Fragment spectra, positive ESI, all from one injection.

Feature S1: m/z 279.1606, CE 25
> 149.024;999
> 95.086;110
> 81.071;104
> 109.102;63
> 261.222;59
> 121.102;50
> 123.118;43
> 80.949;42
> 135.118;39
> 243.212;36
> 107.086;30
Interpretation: Likely formula C16H22O4 ([M+H]+, ion C16H23O4+). Class: Benzene and substituted derivatives. The spectrum may be mixed. It comes off at 5.1 min.
Chance of each structure for C16H22O4 [M+H]+: Dibutyl phthalate, CCCCOC(=O)c1ccccc1C(=O)OCCCC (0.30); Diisobutyl phthalate, CC(C)COC(=O)c1ccccc1C(=O)OCC(C)C (0.06); other (0.64)
Peaks: 81.071 C6H9+; 95.086 C7H11+; 109.102 C8H13+; 123.118 C9H15+; 149.024 C8H5O3+

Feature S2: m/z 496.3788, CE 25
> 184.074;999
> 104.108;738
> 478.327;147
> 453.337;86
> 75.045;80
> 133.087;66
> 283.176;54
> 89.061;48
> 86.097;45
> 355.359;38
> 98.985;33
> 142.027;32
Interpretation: Likely formula C25H54NO6P ([M+H]+, ion C25H55NO6P+). Class: Glycerophospholipids. This scan alone may not settle the call. The spectrum may be mixed. It comes off at 5.4 min.
Chance of each structure for C25H54NO6P [M+H]+: 1-O-hexadecyl-2-C-methyl-3-phosphatidylcholine, CCCCCCCCCCCCCCCCOCC(C)(O)COP(=O)([O-])OCC[N+](C)(C)C (0.30); 1-O-Hexadecyl-2-O-methyl-rac-glycero-3-phosphocholine, CCCCCCCCCCCCCCCCOCC(COP(=O)([O-])OCC[N+](C)(C)C)OC (0.06); other (0.64)
Peaks: 75.045 C3H7O2+; 86.097 C5H12N+; 104.108 C5H14NO+; 184.074 C5H15NO4P+; 453.337 C23H50O6P+ (loss of C2H5N)

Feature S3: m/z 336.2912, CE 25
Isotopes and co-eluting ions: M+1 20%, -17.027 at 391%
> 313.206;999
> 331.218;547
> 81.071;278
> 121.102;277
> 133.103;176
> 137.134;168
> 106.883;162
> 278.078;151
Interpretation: The ion is C21H38NO2+. Much of the strong signal is not assigned to this ion. It comes off at 4.6 min.

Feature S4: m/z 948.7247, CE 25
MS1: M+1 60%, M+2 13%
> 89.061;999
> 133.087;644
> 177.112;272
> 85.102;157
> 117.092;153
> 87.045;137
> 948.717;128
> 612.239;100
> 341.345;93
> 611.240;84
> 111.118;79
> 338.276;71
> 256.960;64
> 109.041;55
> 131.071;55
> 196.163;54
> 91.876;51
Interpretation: Likely formula C48H98O16 ([M+NH4]+, ion C48H102NO16+). It comes off at 5.2 min.
Chance of each structure for C48H98O16 [M+NH4]+: CCCCCCCCCCCCCCCCCCOCCOCCOCCOCCOCCOCCOCCOCCOCCOCCOCCOCCOCCOCCOCCO (0.48); other (0.52)
Peaks: 85.102 C6H13+; 87.045 C4H7O2+; 89.061 C4H9O2+; 111.118 C8H15+; 117.092 C6H13O2+; 131.071 C6H11O3+; 133.087 C6H13O3+; 341.345 C22H45O2+; 948.717 precursor

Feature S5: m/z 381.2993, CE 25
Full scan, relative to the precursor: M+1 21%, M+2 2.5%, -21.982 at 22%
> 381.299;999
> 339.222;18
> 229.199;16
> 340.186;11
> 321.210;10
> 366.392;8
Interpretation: The ion is C21H42NaO4+. This ion alone may not settle the call. It comes off at 4.9 min.

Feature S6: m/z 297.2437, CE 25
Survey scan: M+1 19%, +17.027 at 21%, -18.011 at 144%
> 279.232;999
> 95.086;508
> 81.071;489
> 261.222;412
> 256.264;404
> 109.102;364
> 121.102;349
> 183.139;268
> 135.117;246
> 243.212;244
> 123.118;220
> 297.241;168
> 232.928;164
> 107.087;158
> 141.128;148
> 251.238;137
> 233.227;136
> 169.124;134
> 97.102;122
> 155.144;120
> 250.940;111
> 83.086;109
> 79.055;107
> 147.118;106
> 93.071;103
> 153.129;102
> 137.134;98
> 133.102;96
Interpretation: The ion is C18H33O3+. It comes off at 4.6 min.
Peaks: 79.055 C6H7+; 81.071 C6H9+; 83.086 C6H11+; 93.071 C7H9+; 95.086 C7H11+; 97.102 C7H13+; 107.087 C8H11+; 109.102 C8H13+; 123.118 C9H15+; 133.102 C10H13+; 135.117 C10H15+; 137.134 C10H17+; 141.128 C9H17O+; 147.118 C11H15+; 153.129 C10H17O+; 155.144 C10H19O+; 169.124 C10H17O2+; 183.139 C11H19O2+; 233.227 C17H29+ (loss of CH2O2 + H2O); 243.212 C18H27+ (loss of 3 H2O); 251.238 C17H31O+ (loss of CH2O2)

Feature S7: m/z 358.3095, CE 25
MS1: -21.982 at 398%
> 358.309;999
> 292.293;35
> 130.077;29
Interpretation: The ion is C22H41NNaO+. This ion alone may not settle the call. It comes off at 4.9 min.

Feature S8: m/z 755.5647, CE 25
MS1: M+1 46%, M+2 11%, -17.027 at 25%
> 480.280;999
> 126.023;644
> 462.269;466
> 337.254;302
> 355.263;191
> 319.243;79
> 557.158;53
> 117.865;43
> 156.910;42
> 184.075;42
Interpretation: Formula candidates: C42H81N2O5P2+ 0.13. It comes off at 5.3 min.

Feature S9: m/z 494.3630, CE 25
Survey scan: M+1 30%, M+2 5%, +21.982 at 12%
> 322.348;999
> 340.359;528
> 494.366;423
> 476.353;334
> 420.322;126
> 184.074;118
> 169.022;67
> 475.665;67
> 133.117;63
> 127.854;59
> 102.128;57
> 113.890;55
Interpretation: The ion is C25H53NO6P+. It comes off at 5.3 min.

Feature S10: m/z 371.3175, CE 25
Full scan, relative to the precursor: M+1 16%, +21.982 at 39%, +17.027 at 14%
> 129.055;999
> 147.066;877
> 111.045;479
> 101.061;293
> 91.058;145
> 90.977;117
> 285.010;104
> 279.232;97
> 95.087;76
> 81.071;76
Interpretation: [M+H]+ of C22H42O4, probably Di(2-ethylhexyl) adipate, CCCCC(CC)COC(=O)CCCCC(=O)OCC(CC)CCCC. It comes off at 5.1 min.
Chance of each structure for C22H42O4 [M+H]+: Di(2-ethylhexyl) adipate, CCCCC(CC)COC(=O)CCCCC(=O)OCC(CC)CCCC (0.74); Dioctyl adipate, CCCCCCCCOC(=O)CCCCC(=O)OCCCCCCCC (0.07); other (0.19)
Peaks: 81.071 C6H9+; 95.087 C7H11+; 101.061 C5H9O2+; 111.045 C6H7O2+; 129.055 C6H9O3+; 147.066 C6H11O4+

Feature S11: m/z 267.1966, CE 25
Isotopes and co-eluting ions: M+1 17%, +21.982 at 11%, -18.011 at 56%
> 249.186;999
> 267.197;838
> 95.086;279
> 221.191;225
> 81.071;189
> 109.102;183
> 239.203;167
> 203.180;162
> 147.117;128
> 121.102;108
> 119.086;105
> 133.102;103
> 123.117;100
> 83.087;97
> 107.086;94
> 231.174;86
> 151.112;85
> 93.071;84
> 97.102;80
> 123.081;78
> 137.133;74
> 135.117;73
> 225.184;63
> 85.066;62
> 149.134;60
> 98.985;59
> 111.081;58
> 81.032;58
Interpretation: The ion is C16H27O3+. It comes off at 4.8 min.
Peaks: 81.071 C6H9+; 83.087 C6H11+; 85.066 C5H9O+; 93.071 C7H9+; 95.086 C7H11+; 97.102 C7H13+; 107.086 C8H11+; 109.102 C8H13+; 111.081 C7H11O+; 119.086 C9H11+; 123.081 C8H11O+; 123.117 C9H15+; 133.102 C10H13+; 135.117 C10H15+; 137.133 C10H17+; 147.117 C11H15+; 149.134 C11H17+; 151.112 C10H15O+; 221.191 C15H25O+ (loss of CH2O2); 239.203 C15H27O2+ (loss of CO); 267.197 precursor

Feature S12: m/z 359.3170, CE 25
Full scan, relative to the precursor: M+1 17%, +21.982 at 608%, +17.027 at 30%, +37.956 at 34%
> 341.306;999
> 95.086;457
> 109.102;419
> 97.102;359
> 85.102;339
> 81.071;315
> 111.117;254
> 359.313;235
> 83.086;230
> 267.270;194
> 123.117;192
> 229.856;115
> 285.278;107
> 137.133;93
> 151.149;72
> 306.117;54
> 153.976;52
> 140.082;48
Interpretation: Probably MG 18:0, C21H42O4, as [M+H]+. It comes off at 4.8 min.
Peaks: 81.071 C6H9+; 83.086 C6H11+; 85.102 C6H13+; 95.086 C7H11+; 97.102 C7H13+; 109.102 C8H13+; 111.117 C8H15+; 123.117 C9H15+; 137.133 C10H17+; 151.149 C11H19+; 267.270 C18H35O+ (loss of C3H8O3)

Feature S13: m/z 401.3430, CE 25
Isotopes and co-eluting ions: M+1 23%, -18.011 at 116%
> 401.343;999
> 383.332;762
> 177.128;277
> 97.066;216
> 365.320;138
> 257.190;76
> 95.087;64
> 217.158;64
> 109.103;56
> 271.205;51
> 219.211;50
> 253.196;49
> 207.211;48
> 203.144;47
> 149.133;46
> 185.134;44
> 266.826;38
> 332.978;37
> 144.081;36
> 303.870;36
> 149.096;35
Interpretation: Best ion formula, uncertain: C27H45O2+. This ion alone may not settle the call. It comes off at 4.7 min.

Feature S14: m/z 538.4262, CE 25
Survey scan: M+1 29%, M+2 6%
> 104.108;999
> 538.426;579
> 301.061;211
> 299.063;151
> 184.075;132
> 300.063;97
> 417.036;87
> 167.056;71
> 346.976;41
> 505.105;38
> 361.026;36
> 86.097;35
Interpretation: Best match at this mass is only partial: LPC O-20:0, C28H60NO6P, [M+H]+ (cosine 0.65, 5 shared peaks). Formula candidates: C28H61NO6P+ 0.37. Fragments with one fitting formula: 104.108 C5H14NO+. Often a marker: 104.108 (choline); isomers are possible. It comes off at 5.1 min.

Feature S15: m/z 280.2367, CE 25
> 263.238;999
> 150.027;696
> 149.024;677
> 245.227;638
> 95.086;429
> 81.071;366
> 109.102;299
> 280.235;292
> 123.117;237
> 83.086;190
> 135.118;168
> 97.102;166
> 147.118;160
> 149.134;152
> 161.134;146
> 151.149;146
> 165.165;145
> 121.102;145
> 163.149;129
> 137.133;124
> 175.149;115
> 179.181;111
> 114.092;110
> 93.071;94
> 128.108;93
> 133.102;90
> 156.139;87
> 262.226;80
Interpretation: The ion is C18H31O2+. The selected precursor is its M+1 isotope peak. The spectrum may be mixed. It comes off at 5.0 min.

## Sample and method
Instrument: Thermo Q Exactive Plus Orbitrap
Study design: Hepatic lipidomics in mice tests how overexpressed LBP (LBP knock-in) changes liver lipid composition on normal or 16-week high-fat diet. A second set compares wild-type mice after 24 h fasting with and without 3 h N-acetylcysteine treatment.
Method: positive mode, reversed phase C18
Run type: pooled QC
Run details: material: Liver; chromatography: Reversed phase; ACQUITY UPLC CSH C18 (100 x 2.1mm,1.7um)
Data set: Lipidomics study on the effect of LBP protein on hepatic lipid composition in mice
